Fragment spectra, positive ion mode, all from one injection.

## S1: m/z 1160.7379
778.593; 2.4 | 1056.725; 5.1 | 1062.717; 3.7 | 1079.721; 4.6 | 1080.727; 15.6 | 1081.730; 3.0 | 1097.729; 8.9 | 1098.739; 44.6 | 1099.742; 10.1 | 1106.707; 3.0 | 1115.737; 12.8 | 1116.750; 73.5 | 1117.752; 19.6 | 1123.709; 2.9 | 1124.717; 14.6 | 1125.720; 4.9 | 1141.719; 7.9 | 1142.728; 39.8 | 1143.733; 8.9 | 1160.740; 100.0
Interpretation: Best ion formula, uncertain: C59H106N3O19+. This ion alone may not settle the call. Estimated probability 0.70. tR 5.9 min.
Fragment ions: 1160.740 C59H106N3O19+ (precursor) | 1142.728 C59H104N3O18+ loss of H2O | 1141.719 C59H103N3O18+• | 1124.717 C59H102N3O17+ loss of 2 H2O | 1116.750 C58H106N3O17+ loss of CO2 | 1106.707 C59H100N3O16+ loss of 3 H2O | 1098.739 C58H104N3O16+ loss of CH2O3 | 1079.721 C55H103N2O18+ loss of C4H3NO | 1062.717 C58H100N3O14+ loss of CH6O5

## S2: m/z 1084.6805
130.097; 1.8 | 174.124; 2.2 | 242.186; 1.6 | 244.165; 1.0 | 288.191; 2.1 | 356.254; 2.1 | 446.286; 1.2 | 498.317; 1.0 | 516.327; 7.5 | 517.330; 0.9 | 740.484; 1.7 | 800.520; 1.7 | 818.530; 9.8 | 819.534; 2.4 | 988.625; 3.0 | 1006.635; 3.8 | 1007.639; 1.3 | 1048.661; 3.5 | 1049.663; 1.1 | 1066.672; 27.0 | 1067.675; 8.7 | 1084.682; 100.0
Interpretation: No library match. No formula scored well. Precursor loses H2O to 1066.672, 2 H2O to 1048.661, C6H6 to 1006.635. Small ions: 174.124 C7H16N3O2+, 130.097 C5H12N3O+. tR 5.9 min.

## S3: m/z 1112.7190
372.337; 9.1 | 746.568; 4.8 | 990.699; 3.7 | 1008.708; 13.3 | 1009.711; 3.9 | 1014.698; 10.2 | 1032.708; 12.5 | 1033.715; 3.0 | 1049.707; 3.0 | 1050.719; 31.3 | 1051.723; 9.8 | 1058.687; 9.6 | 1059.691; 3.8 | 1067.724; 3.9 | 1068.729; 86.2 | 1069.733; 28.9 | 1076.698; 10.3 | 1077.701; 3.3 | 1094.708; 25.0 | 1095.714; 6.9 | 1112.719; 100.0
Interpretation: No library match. No formula scored well. Precursor loses H2O to 1094.708, 2 H2O to 1076.698, CO2 to 1068.729, 3 H2O to 1058.687. tR 5.9 min.

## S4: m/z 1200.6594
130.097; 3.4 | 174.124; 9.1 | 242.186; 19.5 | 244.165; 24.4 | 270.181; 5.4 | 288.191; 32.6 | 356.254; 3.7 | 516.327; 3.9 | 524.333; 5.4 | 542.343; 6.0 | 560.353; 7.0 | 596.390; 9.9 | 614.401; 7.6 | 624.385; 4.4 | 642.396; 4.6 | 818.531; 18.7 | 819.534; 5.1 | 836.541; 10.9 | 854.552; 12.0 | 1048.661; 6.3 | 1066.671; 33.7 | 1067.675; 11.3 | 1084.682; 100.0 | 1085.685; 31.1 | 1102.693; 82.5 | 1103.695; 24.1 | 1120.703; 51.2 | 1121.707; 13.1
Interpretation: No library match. No formula scored well. Precursor loses SO3 to 1120.703. Small ions: 174.124 C7H16N3O2+. tR 5.9 min.

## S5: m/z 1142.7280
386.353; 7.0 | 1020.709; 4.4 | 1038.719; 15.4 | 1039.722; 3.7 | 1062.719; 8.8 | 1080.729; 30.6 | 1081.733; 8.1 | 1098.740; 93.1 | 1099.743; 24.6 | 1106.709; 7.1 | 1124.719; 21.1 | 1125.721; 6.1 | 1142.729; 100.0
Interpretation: Tentatively Niphimycin, CNC(=N)NCCCC=CCCCC(C)CC(C)C1OC(=O)C(C)C(O)C=CC(C)C(O)CC(O)C(C)C(O)CCC(C)C(O)CC2(O)OC(CC(OC(=O)CC(=O)O)CC(O)CC(O)C(C)C(O)C=CC=CC1C)CC(O)C2O or a related isomer (C59H103N3O18, [M+H]+). Class: Macrolides and analogues. Estimated probability 0.52. tR 5.9 min.
Chance of each structure for C59H103N3O18 [M+H]+: Niphimycin, CNC(=N)NCCCC=CCCCC(C)CC(C)C1OC(=O)C(C)C(O)C=CC(C)C(O)CC(O)C(C)C(O)CCC(C)C(O)CC2(O)OC(CC(OC(=O)CC(=O)O)CC(O)CC(O)C(C)C(O)C=CC=CC1C)CC(O)C2O: 0.25 | Scopafungin, CC(CCCC=CCCCN(C)C(=N)N)CC(C)C1OC(=O)C(C)C(O)C=CC(C)C(O)C(C)C(O)C(C)C(O)CCCC(O)CC2(O)OC(CC(OC(=O)CC(=O)O)CC(O)CC(O)C(C)C(O)C=CC=CC1C)CC(O)C2O: 0.21 | niphimycin C, CN=C(N)NCCCC=CCCCC(C)CC(C)C1OC(=O)C(C)C(O)C=CC(C)C(O)CC(O)C(C)C(O)CCC(C)C(O)CC2(O)OC(CC(O)CC(OC(=O)CC(=O)O)CC(O)C(C)C(O)C=CC=CC1C)CC(O)C2O: 0.11 | none of these: 0.43
Fragment ions: 1142.729 C59H104N3O18+ (precursor) | 1124.719 C59H102N3O17+ loss of H2O | 1106.709 C59H100N3O16+ loss of 2 H2O | 1098.740 C58H104N3O16+ loss of CO2 | 1080.729 C58H102N3O15+ loss of CH2O3 | 1062.719 C58H100N3O14+ loss of CH4O4 | 1038.719 C56H100N3O14+ | 1020.709 C56H98N3O13+ | 386.353 C25H44N3+

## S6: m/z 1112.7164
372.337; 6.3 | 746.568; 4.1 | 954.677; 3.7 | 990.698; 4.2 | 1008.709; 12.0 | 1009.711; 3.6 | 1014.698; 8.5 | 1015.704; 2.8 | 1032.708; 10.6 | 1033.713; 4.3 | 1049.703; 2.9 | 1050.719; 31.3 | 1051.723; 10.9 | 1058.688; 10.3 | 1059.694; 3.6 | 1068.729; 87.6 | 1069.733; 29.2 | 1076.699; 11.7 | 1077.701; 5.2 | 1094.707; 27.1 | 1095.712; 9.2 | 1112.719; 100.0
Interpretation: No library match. No formula scored well. Precursor loses H2O to 1094.707, CO2 to 1068.729, 3 H2O to 1058.688. tR 5.9 min.

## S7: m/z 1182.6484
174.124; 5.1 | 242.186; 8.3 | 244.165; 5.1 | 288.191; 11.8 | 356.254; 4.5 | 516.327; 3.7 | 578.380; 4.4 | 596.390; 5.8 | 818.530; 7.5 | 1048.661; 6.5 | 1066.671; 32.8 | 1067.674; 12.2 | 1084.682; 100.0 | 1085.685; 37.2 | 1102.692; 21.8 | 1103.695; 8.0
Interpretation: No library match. No formula scored well. Precursor loses SO3 to 1102.692. Small ions: 174.124 C7H16N3O2+. tR 5.9 min.

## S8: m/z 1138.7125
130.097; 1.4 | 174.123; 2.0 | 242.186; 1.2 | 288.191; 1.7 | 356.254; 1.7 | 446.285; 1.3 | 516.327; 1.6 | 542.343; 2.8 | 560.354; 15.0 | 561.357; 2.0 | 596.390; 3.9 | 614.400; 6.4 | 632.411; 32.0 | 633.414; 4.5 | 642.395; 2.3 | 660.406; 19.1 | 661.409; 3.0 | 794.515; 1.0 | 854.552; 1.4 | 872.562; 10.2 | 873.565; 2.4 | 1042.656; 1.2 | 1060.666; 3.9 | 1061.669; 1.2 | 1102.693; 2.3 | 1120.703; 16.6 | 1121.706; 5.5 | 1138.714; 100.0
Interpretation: Best ion formula, uncertain: C63H100N3O15+. Estimated probability 0.51. tR 5.9 min.
Fragment ions: 1138.714 C63H100N3O15+ (precursor) | 1120.703 C63H98N3O14+ loss of H2O | 1102.693 C63H96N3O13+ loss of 2 H2O | 1060.666 C57H94N3O15+ loss of C6H6 | 872.562 C48H78N3O11+ | 854.552 C48H76N3O10+ | 660.406 C32H58N3O11+ | 642.395 C32H56N3O10+ | 632.411 C31H58N3O10+ | 356.254 C18H34N3O4+ | 288.191 C13H26N3O4+ | 174.123 C7H16N3O2+ | 130.097 C5H12N3O+

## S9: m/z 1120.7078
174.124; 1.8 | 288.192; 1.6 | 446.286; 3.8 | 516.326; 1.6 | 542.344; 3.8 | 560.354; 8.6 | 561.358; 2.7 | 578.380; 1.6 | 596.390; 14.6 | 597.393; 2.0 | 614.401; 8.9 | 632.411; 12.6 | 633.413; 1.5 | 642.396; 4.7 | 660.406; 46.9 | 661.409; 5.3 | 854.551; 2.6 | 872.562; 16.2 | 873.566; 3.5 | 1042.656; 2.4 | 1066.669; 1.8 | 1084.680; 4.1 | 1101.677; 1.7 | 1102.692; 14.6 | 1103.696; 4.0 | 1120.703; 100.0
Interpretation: Best ion formula, uncertain: C56H102N3O19+. This ion alone may not settle the call. Estimated probability 0.58. tR 5.9 min.
Fragment ions: 1120.703 C56H102N3O19+ (precursor) | 872.562 C45H80N2O14+• | 660.406 C32H58N3O11+ | 642.396 C32H56N3O10+ | 632.411 C31H58N3O10+ | 446.286 C21H40N3O7+

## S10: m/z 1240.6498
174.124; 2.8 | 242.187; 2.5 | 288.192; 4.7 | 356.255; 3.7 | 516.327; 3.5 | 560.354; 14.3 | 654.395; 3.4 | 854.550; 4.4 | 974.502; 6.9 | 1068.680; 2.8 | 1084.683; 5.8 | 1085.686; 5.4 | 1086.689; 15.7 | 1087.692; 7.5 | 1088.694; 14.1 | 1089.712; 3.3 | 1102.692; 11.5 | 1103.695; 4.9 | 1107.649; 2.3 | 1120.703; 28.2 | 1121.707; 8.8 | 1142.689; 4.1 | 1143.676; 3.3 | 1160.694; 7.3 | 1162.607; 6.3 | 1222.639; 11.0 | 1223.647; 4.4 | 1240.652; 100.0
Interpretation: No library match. No formula scored well. Precursor loses H2O to 1222.639, SO3 to 1160.694. Small ions: 174.124 C7H16N3O2+. tR 6.0 min.

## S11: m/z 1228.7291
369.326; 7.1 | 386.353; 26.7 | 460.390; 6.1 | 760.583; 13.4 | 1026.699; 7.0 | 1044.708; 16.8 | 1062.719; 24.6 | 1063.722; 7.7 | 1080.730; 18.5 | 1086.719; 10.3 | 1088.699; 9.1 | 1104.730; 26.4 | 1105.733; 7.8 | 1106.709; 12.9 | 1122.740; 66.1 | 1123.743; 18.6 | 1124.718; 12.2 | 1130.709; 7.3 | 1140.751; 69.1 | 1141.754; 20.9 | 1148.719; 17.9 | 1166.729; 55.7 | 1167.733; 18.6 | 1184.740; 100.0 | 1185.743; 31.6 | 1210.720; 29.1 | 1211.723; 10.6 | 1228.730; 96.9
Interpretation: Tentatively Niphimycin E, CNC(=N)NCCCC=CCCCC(C)CC(C)C1OC(=O)C(C)C(O)C=CC(C)C(O)CC(O)C(C)C(O)CCC(C)C(OC(=O)CC(=O)O)CC2(O)OC(CC(OC(=O)CC(=O)O)CC(O)CC(O)C(C)C(O)C=CC=CC1C)CC(O)C2O or a related isomer (C62H105N3O21, [M+H]+). Class: Carboxylic acids and derivatives. Estimated probability 0.51. tR 6.0 min.
Chance of each structure for C62H105N3O21 [M+H]+: 19-O-malonylniphimycin, CNC(=N)NCCCC=CCCCC(C)CC(C)C1OC(=O)C(C)C(O)C=CC(C)C(O)CC(O)C(C)C(O)CCC(C)C(O)CC2(O)OC(CC(OC(=O)CC(=O)O)CC(O)CC(O)C(C)C(O)C=CC=CC1C)CC(OC(=O)CC(=O)O)C2O: 0.16 | Niphimycin D, CN=C(N)NCCCC=CCCCC(C)CC(C)C1OC(=O)C(C)C(O)C=CC(C)C(O)CC(O)C(C)C(O)CCC(C)C(O)CC2(O)OC(CC(O)CC(OC(=O)CC(=O)O)CC(O)C(C)C(O)C=CC=CC1C)CC(OC(=O)CC(=O)O)C2O: 0.09 | Niphimycin E, CNC(=N)NCCCC=CCCCC(C)CC(C)C1OC(=O)C(C)C(O)C=CC(C)C(O)CC(O)C(C)C(O)CCC(C)C(OC(=O)CC(=O)O)CC2(O)OC(CC(OC(=O)CC(=O)O)CC(O)CC(O)C(C)C(O)C=CC=CC1C)CC(O)C2O: 0.04 | CNC(=N)NCCCC=CCCCC(C)CC(C)C1OC(=O)C(C)C(O)C=CC(C)C(O)CC(O)C(C)C(O)CCC(C)C(O)CC2(O)OC(CC(OC(=O)CC(=O)O)CC(O)CC(O)C(C)C(O)C=CC=CC1C)CC(O)C2OC(=O)CC(=O)O: 0.03 | none of these: 0.68
Fragment ions: 1228.730 C62H106N3O21+ (precursor) | 1210.720 C62H104N3O20+ loss of H2O | 1184.740 C61H106N3O19+ loss of CO2 | 1166.729 C61H104N3O18+ loss of CH2O3 | 1148.719 C61H102N3O17+ loss of CH4O4 | 1140.751 C60H106N3O17+ loss of C2O4 | 1130.709 C61H100N3O16+ loss of CH6O5 | 1124.718 C59H102N3O17+ | 1122.740 C60H104N3O16+ | 1106.709 C59H100N3O16+ | 1104.730 C60H102N3O15+ | 1088.699 C59H98N3O15+ | 1086.719 C60H100N3O14+ | 1080.730 C58H102N3O15+ | 1062.719 C58H100N3O14+ | 1044.708 C58H98N3O13+ | 1026.699 C58H96N3O12+ | 760.583 C44H78N3O7+ | 460.390 C28H50N3O2+ | 386.353 C25H44N3+ | 369.326 C25H41N2+

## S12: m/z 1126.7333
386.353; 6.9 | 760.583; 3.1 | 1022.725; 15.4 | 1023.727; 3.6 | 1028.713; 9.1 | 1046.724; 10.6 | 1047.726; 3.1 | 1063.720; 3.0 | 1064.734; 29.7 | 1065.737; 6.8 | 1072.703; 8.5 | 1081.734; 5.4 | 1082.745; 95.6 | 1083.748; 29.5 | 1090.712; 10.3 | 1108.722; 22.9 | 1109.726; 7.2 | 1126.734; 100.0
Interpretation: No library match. No formula scored well. Precursor loses H2O to 1108.722, 2 H2O to 1090.712, CO2 to 1082.745. tR 6.0 min.

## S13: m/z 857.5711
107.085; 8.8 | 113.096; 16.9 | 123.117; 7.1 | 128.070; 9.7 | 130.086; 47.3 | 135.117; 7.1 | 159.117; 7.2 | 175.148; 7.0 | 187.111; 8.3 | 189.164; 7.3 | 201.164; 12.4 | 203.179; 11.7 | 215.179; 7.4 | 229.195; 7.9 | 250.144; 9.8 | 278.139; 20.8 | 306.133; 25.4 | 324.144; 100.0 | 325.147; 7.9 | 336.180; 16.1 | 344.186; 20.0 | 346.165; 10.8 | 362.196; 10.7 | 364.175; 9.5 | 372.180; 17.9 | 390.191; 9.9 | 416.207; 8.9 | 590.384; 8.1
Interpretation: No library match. No formula scored well. Small ions: 159.117 C12H15+, 135.117 C10H15+, 130.086 C6H12NO2+, 128.070 C6H10NO2+, 123.117 C9H15+, 113.096 C7H13O+, 107.085 C8H11+. tR 6.0 min.

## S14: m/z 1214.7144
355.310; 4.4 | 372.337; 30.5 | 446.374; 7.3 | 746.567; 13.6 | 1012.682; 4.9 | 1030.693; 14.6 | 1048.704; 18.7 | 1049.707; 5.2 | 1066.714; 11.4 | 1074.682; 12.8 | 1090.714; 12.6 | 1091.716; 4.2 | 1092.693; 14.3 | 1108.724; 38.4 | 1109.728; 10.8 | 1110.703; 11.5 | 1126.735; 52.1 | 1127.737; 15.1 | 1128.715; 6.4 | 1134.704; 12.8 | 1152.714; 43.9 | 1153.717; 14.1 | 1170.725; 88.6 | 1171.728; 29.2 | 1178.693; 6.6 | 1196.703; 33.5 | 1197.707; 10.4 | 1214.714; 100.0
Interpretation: Tentatively Malonylniphimycin, CNC(=N)NCCCC=CCCCC(C)CC(C)C1OC(=O)C(C)C(O)C=CC(C)C(O)CC(O)C(C)C(O)CCC(C)C(O)CC2(O)OC(CC(OC(=O)CC(=O)O)CC(O)CC(O)CC(O)C=CC=CC1C)CC(OC(=O)CC(=O)O)C2O or a related isomer (C61H103N3O21, [M+H]+). Class: Carboxylic acids and derivatives. Estimated probability 0.52. tR 6.0 min.
Chance of each structure for C61H103N3O21 [M+H]+: Malonylniphimycin, CNC(=N)NCCCC=CCCCC(C)CC(C)C1OC(=O)C(C)C(O)C=CC(C)C(O)CC(O)C(C)C(O)CCC(C)C(O)CC2(O)OC(CC(OC(=O)CC(=O)O)CC(O)CC(O)CC(O)C=CC=CC1C)CC(OC(=O)CC(=O)O)C2O: 0.18 | none of these: 0.82
Fragment ions: 1214.714 C61H104N3O21+ (precursor) | 1196.703 C61H102N3O20+ loss of H2O | 1178.693 C61H100N3O19+ loss of 2 H2O | 1170.725 C60H104N3O19+ loss of CO2 | 1152.714 C60H102N3O18+ loss of CH2O3 | 1134.704 C60H100N3O17+ loss of CH4O4 | 1128.715 C58H102N3O18+ loss of C3H2O3 | 1126.735 C59H104N3O17+ loss of C2O4 | 1110.703 C58H100N3O17+ | 1108.724 C59H102N3O16+ | 1092.693 C58H98N3O16+ | 1090.714 C59H100N3O15+ | 1074.682 C58H96N3O15+ | 1066.714 C57H100N3O15+ | 1048.704 C57H98N3O14+ | 1030.693 C57H96N3O13+ | 1012.682 C57H94N3O12+ | 746.567 C43H76N3O7+ | 446.374 C27H48N3O2+ | 372.337 C24H42N3+ | 355.310 C24H39N2+

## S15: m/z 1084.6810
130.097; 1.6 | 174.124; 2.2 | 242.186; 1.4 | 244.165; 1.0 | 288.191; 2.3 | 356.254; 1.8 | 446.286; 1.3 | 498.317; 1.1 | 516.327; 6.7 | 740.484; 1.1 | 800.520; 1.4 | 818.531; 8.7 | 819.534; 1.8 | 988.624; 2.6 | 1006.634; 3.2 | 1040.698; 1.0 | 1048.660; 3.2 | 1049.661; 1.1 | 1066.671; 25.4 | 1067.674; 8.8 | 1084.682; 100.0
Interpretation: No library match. No formula scored well. Precursor loses H2O to 1066.671, 2 H2O to 1048.660, C6H6 to 1006.634. Small ions: 174.124 C7H16N3O2+, 130.097 C5H12N3O+. tR 6.0 min.

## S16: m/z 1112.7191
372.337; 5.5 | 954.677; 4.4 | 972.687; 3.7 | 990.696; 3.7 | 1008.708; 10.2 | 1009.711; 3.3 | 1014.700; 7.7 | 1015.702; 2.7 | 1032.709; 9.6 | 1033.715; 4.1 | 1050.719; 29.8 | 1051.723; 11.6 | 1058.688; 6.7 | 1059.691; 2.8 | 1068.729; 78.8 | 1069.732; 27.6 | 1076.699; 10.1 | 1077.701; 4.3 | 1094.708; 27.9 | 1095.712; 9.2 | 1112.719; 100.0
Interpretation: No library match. No formula scored well. Precursor loses H2O to 1094.708, 2 H2O to 1076.699, CO2 to 1068.729. tR 6.0 min.

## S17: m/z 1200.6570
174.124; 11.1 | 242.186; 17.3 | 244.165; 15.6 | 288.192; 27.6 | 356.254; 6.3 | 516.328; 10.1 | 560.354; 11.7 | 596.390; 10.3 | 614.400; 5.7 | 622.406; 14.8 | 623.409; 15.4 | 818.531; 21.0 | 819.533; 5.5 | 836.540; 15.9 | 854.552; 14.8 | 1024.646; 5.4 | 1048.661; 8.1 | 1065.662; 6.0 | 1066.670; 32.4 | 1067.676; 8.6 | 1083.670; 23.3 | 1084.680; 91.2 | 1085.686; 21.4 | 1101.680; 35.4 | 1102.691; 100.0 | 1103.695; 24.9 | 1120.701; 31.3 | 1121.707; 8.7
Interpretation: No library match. No formula scored well. Precursor loses SO3 to 1120.701. Small ions: 174.124 C7H16N3O2+. tR 6.0 min.

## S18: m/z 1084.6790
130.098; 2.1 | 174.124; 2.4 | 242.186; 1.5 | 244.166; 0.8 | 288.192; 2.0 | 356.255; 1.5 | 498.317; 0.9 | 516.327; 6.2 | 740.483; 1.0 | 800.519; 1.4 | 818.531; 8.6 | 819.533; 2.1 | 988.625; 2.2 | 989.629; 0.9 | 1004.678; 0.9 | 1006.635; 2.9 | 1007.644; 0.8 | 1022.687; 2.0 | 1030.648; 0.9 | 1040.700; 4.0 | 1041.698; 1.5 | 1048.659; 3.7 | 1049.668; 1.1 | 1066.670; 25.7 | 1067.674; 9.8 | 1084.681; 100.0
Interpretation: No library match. No formula scored well. Precursor loses H2O to 1066.670, 2 H2O to 1048.659, C6H6 to 1006.635. Small ions: 174.124 C7H16N3O2+, 130.098 C5H12N3O+. tR 6.0 min.

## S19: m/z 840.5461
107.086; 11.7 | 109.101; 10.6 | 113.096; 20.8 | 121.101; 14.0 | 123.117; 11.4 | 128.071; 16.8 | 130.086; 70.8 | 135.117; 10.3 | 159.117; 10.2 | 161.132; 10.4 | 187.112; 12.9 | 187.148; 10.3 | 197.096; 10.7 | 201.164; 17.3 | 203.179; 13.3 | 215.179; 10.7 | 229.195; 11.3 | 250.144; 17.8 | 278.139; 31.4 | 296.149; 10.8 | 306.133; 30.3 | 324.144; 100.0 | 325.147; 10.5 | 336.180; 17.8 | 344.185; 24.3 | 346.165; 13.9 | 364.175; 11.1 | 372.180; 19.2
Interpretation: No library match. No formula scored well. Small ions: 161.132 C12H17+, 159.117 C12H15+, 135.117 C10H15+, 130.086 C6H12NO2+, 128.071 C6H10NO2+, 123.117 C9H15+, 121.101 C9H13+, 113.096 C7H13O+, 109.101 C8H13+, 107.086 C8H11+. tR 6.0 min.

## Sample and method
Species: Streptomyces sp.
Acquired on: Q Exactive
Material: culture extract
Method: C18 reversed phase, positive mode DDA, Q Exactive
Time: 14 days
Medium: ISP-2 agar
Extract: methanol
Study: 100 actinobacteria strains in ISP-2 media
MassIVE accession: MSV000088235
